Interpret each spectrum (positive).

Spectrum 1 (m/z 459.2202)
329.1573|1938; 269.1352|3806 [C12H22NaO5+ (loss of C8H14O5)]; 255.1198|4351; 237.1100|2944; 223.0943|1897; 209.0776|2585; 197.0787|4116; 183.0626|4448; 181.0827|3469; 179.0686|2041; 165.0515|1945; 137.0576|6694; 123.0426|10000; 121.0628|1979
What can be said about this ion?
Tentative composition C20H36NaO10+. This ion alone may not settle the call. Observed at 593 s.

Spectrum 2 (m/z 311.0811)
311.0811|1406 [C12H15N4O4S+ precursor]; 245.1032|995 [C12H13N4O2+ (loss of H2O2S)]; 230.0804|410; 218.0231|765 [C6H8N3O4S+ from *S(=O)(=O)Nc1cc(OC)nc(OC)n1]; 173.0586|841; 157.0798|663; 156.0771|10000 [C6H10N3O2+ from *Nc1cc(OC)nc(OC)n1]; 156.0117|3323 [C6H6NO2S+ from *S(=O)(=O)c1ccc(N)cc1]; 155.0689|624; 154.0615|911 [C6H8N3O2+ from *Nc1cc(OC)nc(OC)n1]; 141.0534|475; 127.0503|334; 108.0451|3748 [C6H6NO+]; 92.0504|1387 [C6H6N+ from *c1ccc(N)cc1]
Annotation?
[M+H]+ of C12H14N4O4S, probably Sulfadimethoxine, COc1cc(NS(=O)(=O)c2ccc(N)cc2)nc(OC)n1. Observed at 232 s.
Structure candidates for C12H14N4O4S [M+H]+, most likely first: Sulfadimethoxine, COc1cc(NS(=O)(=O)c2ccc(N)cc2)nc(OC)n1: 0.79 | sulphamoprine, COc1cc(OC)nc(NS(=O)(=O)c2ccc(N)cc2)n1: 0.09 | Sulfadoxine, COc1ncnc(NS(=O)(=O)c2ccc(N)cc2)c1OC: 0.05 | something else: 0.07

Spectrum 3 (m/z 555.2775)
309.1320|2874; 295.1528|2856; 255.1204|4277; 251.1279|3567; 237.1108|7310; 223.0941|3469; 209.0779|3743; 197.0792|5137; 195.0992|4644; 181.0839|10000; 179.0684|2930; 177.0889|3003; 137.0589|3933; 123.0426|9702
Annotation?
Candidate ion formulas, none certain: C26H44NaO11+ (score 0.12, explains 96%). Observed at 604 s.

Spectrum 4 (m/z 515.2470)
323.1864|2913 [C18H27O5+ (loss of C5H13NaO6)]; 311.1470|3726; 267.1198|6694; 255.1202|6304; 251.1273|3557; 237.1107|3250; 235.1333|3726; 209.0810|2942; 195.0951|4873; 181.0831|8906; 179.0670|3782; 123.0427|10000; 113.0610|4229 [C6H9O2+]; 97.0669|3809
Which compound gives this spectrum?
Ion C23H40NaO11+, likely [M+Na]+ of C23H40O11; structure open. This scan alone may not settle the call. Observed at 429 s.

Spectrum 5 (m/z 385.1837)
385.1846|1586 [C17H30NaO8+ precursor]; 255.1207|10000; 237.1141|1470; 225.0709|1434; 197.0782|3352; 183.0647|6450; 181.0834|4976; 179.1039|2100 [C9H16NaO2+]; 179.0685|2223; 165.0521|1434; 137.0570|2585; 123.0417|9907; 121.1005|1556 [C9H13+]; 121.0626|3477
Identity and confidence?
Tentative composition C17H30NaO8+. Observed at 564 s.

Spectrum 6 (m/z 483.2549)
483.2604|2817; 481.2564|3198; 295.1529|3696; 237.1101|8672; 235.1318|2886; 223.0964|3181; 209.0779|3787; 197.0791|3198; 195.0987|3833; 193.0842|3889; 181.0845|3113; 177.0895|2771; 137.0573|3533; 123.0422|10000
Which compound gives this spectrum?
Tentative composition C23H40NaO9+. This scan alone may not settle the call. Observed at 616 s.

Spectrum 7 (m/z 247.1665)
206.1396|578 [C10H16N5+ (loss of C2H3N)]; 148.0883|2871 [C8H10N3+ (loss of C4H9N3)]; 125.0896|1225; 124.0870|10000 [C6H10N3+ (loss of C6H9N3)]; 107.0619|911
Annotation?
Tentative composition C12H19N6+. Observed at 550 s.

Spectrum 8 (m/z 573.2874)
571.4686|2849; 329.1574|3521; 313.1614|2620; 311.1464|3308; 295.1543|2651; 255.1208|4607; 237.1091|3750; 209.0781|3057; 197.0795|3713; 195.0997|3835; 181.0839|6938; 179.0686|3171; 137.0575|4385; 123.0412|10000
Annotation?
Candidate ion formulas, none certain: C26H46NaO12+ (score 0.11, explains 95%). Observed at 591 s.

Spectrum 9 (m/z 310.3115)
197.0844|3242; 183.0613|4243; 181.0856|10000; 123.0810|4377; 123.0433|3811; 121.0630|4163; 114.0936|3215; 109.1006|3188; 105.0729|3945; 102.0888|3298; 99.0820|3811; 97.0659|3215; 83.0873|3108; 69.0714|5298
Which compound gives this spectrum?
Tentative composition C20H40NO+. This scan alone may not settle the call. Some main peaks are unassigned, so the spectrum may be mixed. Observed at 542 s.

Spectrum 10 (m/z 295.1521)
295.1508|2323; 293.1709|1361; 293.1352|2251; 237.1105|5840; 235.1313|2722; 235.0939|1460 [C11H16NaO4+ (loss of C3H8O)]; 223.0923|1073; 209.0797|962; 207.1008|1086; 195.0998|2729; 183.0626|1191; 181.0816|1407; 179.0671|10000; 123.0416|2408
Best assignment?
Tentative composition C14H24NaO5+. Observed at 600 s.
Structure candidates for C14H24O5 [M+Na]+, most likely first: 1,2-bis[(4S)-2,2-dimethyl-1,3-dioxolan-4-yl]but-3-en-2-ol, C=CC(O)(CC1COC(C)(C)O1)C1COC(C)(C)O1: 0.15 | something else: 0.85

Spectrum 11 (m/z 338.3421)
209.0777|4766; 149.1331|5361 [C11H17+ (loss of C11H27NO)]; 135.1177|10000 [C10H15+]; 125.0953|4641 [C8H13O+]; 121.1014|7627 [C9H13+]; 114.0929|6172; 109.1012|6885 [C8H13+]; 107.0859|7778 [C8H11+]; 100.0766|6064 [C5H10NO+]; 97.1018|6641 [C7H13+]; 97.0658|4927 [C6H9O+]; 95.0864|8291 [C7H11+]; 93.0712|5430 [C7H9+]; 83.0871|7964
Identity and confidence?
Ion C22H44NO+, likely [M+H]+ of C22H43NO; structure open. Observed at 609 s.

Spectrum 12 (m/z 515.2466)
513.2682|2715; 311.1484|2722; 267.1211|2637; 255.1183|3250; 253.1054|2369; 251.1235|3254 [C12H20NaO4+]; 237.1105|4719; 223.0948|2566; 209.0771|3542; 197.0791|5273; 195.0978|4961; 181.0836|7578; 137.0580|4128; 123.0417|10000
Annotation?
Tentative composition C23H40NaO11+. This scan alone may not settle the call. Observed at 599 s.

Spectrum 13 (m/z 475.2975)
419.2404|899; 364.1747|1547; 363.1721|9165 [C20H28O4P+ (loss of C8H16)]; 308.1132|1891; 307.1100|9478 [C16H20O4P+ (loss of C12H24)]; 255.1143|1091; 252.0384|859; 251.0473|10000; 197.0786|1216; 195.0986|1322; 193.0827|826; 181.0825|958; 137.0553|2128; 121.0647|866
What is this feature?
Ion C28H44O4P+, likely [M+H]+ of C28H43O4P; structure open. This scan alone may not settle the call. Observed at 482 s.
Structure candidates for C28H43O4P [M+H]+, most likely first: bis(2,4-ditert-butylphenyl) hydrogen phosphate, CC(C)(C)c1ccc(OP(=O)(O)Oc2ccc(C(C)(C)C)cc2C(C)(C)C)c(C(C)(C)C)c1: 0.36 | bis(2,6-ditert-butylphenyl) hydrogen phosphate, CC(C)(C)c1cccc(C(C)(C)C)c1OP(=O)(O)Oc1c(C(C)(C)C)cccc1C(C)(C)C: 0.05 | bis(4-tert-butylphenyl) 2-ethylhexyl phosphate, CCCCC(CC)COP(=O)(Oc1ccc(C(C)(C)C)cc1)Oc1ccc(C(C)(C)C)cc1: 0.03 | CC(C)(C)CC(C)(C)c1ccc(OP(=O)(O)Oc2ccc(C(C)(C)CC(C)(C)C)cc2)cc1: 0.03 | something else: 0.53

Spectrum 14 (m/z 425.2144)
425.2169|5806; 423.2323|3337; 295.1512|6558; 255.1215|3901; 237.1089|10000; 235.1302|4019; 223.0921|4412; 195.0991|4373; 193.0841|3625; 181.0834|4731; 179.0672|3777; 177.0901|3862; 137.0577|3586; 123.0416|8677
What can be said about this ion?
Ion C20H34NaO8+, likely [M+Na]+ of C20H34O8; structure open. Observed at 614 s.

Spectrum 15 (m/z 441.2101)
311.1453|4565; 255.1217|8716; 253.1024|5723; 251.1255|4631 [C12H20NaO4+ (loss of C8H14O5)]; 237.1126|6270; 193.0833|5498; 183.0642|8555; 181.0823|5308; 179.1057|5049; 165.0548|4695; 139.0774|7075; 137.0582|8169; 123.0442|10000; 121.0630|7622
Annotation?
Ion C20H34NaO9+, likely [M+Na]+ of C20H34O9; structure open. This scan alone may not settle the call. Observed at 453 s.

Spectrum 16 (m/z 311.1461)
311.1498|3989; 309.1705|3054; 309.1324|4866; 237.1122|3855; 183.0647|5171; 181.0844|10000; 123.0816|3110 [C8H11O+ (loss of C6H13NaO5)]; 123.0422|5190; 109.1008|4600 [C8H13+]; 97.0656|3589 [C6H9O+]; 95.0866|3684 [C7H11+]; 93.0721|2959; 88.0760|3015; 83.0876|4504
Best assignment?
Tentative composition C14H24NaO6+. This scan alone may not settle the call. Observed at 552 s.

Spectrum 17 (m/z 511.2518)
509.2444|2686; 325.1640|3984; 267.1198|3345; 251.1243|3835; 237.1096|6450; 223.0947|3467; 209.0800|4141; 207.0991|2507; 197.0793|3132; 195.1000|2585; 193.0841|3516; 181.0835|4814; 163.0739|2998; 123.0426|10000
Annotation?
Candidate ion formulas, none certain: C24H40NaO10+ (score 0.13, explains 96%). Observed at 613 s.

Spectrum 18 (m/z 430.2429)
430.2443|901 [C21H36NO8+ precursor]; 242.1361|729; 217.1280|1361; 216.1236|10000 [C10H18NO4+]; 175.0280|288; 160.0689|399; 159.0648|2961 [C7H11O4+ from *CCOC(=O)CCC(=O)OC]; 128.1094|320; 123.1169|1467 [C9H15+]; 115.0401|1752 [C5H7O3+ from *C(=O)CCC(=O)OC]; 102.0920|387; 99.0467|1189
Which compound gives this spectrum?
[M+H]+ of C21H35NO8, probably COC(=O)CCC(=O)OCCN1C(C)(C)CC(OC(=O)CCC(=O)OC)CC1(C)C. Likely class: Carboxylic acids and derivatives. Observed at 207 s.
Structure candidates for C21H35NO8 [M+H]+, most likely first: COC(=O)CCC(=O)OCCN1C(C)(C)CC(OC(=O)CCC(=O)OC)CC1(C)C: 0.78 | something else: 0.22

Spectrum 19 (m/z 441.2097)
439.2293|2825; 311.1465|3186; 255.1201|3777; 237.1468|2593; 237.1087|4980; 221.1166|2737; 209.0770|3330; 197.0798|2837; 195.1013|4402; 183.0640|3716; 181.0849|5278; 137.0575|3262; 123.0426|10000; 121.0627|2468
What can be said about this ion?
Ion C20H34NaO9+, likely [M+Na]+ of C20H34O9; structure open. This scan alone may not settle the call. Observed at 586 s.

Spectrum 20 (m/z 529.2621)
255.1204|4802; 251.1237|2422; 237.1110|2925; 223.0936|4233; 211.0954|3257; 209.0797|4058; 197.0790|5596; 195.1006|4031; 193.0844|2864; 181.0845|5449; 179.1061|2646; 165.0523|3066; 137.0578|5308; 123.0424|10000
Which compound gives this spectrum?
Candidate ion formulas, none certain: C24H42NaO11+ (score 0.10, explains 96%). Observed at 606 s.

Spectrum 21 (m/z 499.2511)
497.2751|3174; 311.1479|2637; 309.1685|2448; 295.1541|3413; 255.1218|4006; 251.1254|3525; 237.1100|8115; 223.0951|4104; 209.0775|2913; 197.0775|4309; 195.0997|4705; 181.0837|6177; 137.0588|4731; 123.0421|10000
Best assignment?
Candidate ion formulas, none certain: C23H40NaO10+ (score 0.15, explains 92%). Observed at 592 s.

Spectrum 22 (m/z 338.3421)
338.3414|5508 [C22H44NO+ precursor]; 149.1324|6484 [C11H17+ (loss of C11H27NO)]; 135.1174|8130 [C10H15+]; 121.1020|7437 [C9H13+]; 114.0921|4995 [C6H12NO+]; 111.0807|5991 [C7H11O+]; 109.1024|5679 [C8H13+]; 107.0861|5151 [C8H11+]; 97.1022|10000 [C7H13+]; 97.0659|5581 [C6H9O+]; 95.0865|6582 [C7H11+]; 93.0709|5957 [C7H9+]; 83.0860|8066 [C6H11+]; 81.0711|4697 [C6H9+]
Annotation?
Ion C22H44NO+, likely [M+H]+ of C22H43NO; structure open. Observed at 577 s.

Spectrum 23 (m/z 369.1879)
369.1896|3073 [C17H30NaO7+ precursor]; 367.1750|2678; 309.1657|1931 [C15H26NaO5+ (loss of C2H4O2)]; 255.1207|3492; 237.1105|6995; 223.0951|2811; 209.0776|3265; 197.0776|2391; 183.0634|3741; 181.0830|4850; 179.0690|5034; 137.0582|2326; 123.0423|10000; 121.0636|2494
Annotation?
Tentative composition C17H30NaO7+. This ion alone may not settle the call. Observed at 616 s.

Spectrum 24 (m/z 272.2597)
272.2575|1317 [C16H34NO2+ precursor]; 256.2653|1070; 255.2498|1729; 254.2472|10000 [C16H32NO+ (loss of H2O)]; 189.0411|607; 175.0292|522; 123.0790|568; 106.0886|1057; 100.0783|835; 88.0750|854 [C4H10NO+ (loss of C12H24O)]; 86.0617|757; 81.0686|502
Which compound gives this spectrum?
Ion C16H34NO2+, likely [M+H]+ of C16H33NO2; structure open. This scan alone may not settle the call. Observed at 320 s.

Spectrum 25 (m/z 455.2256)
455.2232|3567 [C21H36NaO9+ precursor]; 269.1372|2664; 267.1180|3518; 255.1212|2837; 251.1245|2788 [C12H20NaO4+]; 237.1097|5947; 223.0965|2424; 209.0786|5615; 183.0620|3750; 181.0824|3826; 165.0538|2593; 137.0582|4463; 123.0421|10000; 121.0621|2299
What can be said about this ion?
Tentative composition C21H36NaO9+. This scan alone may not settle the call. Observed at 589 s.

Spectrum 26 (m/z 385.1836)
255.1193|10000; 237.1110|2983; 225.0781|1624; 223.0941|1566; 197.0792|3059; 195.0999|2384; 183.0630|4380; 181.0844|4980; 179.1042|1372 [C9H16NaO2+]; 179.0697|1796; 139.0737|1257 [C6H12NaO2+]; 137.0567|3706; 123.0420|7549; 121.0626|4060
Best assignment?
Tentative composition C17H30NaO8+. Observed at 596 s.

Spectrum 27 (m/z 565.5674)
327.3369|1663 [C20H43N2O+]; 311.3130|1946; 310.3119|7905 [C20H40NO+]; 309.3274|2183 [C20H41N2+]; 299.3074|1375 [C18H39N2O+]; 283.2804|2300; 282.2804|10000 [C18H36NO+]; 281.2959|1997 [C18H37N2+]; 265.1032|720; 237.1112|1152; 209.0817|931; 197.0785|1006; 193.0814|829; 123.0429|1423
Best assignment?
Tentative composition C36H73N2O2+. Observed at 546 s.
Structure candidates for C36H72N2O2 [M+H]+, most likely first: N-[2-(hexadecanoylamino)ethyl]octadecanamide, CCCCCCCCCCCCCCCCCC(=O)NCCNC(=O)CCCCCCCCCCCCCCC: 0.22 | N-[4-(hexadecanoylamino)butyl]hexadecanamide, CCCCCCCCCCCCCCCC(=O)NCCCCNC(=O)CCCCCCCCCCCCCCC: 0.09 | something else: 0.69

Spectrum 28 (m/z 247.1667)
193.0842|458; 189.1096|608; 165.1112|896; 149.0856|412; 148.0870|4062 [C8H10N3+ (loss of C4H9N3)]; 126.0906|427; 125.0916|1220; 124.0872|10000 [C6H10N3+ (loss of C6H9N3)]; 121.1022|417; 119.0857|422; 107.0881|649; 107.0613|1158 [C6H7N2+ (loss of C6H12N4)]
What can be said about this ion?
Tentative composition C12H19N6+. Observed at 589 s.

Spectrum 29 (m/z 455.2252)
453.2114|2510; 267.1192|2673; 251.1280|2449 [C14H19O4+]; 251.0886|3591 [C11H16NaO5+]; 237.1109|4551; 211.0945|3328 [C9H16NaO4+]; 209.0800|10000; 193.0839|2612; 181.0825|4124; 179.1069|3203 [C11H15O2+]; 137.0577|4060; 123.0799|3469 [C8H11O+]; 123.0419|7734; 121.0648|3713
What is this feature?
Tentative composition C21H36NaO9+. The call may need more than this one scan. Observed at 477 s.

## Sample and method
Instrument: maXis
Method: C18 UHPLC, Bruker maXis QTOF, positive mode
Run type: blank
Data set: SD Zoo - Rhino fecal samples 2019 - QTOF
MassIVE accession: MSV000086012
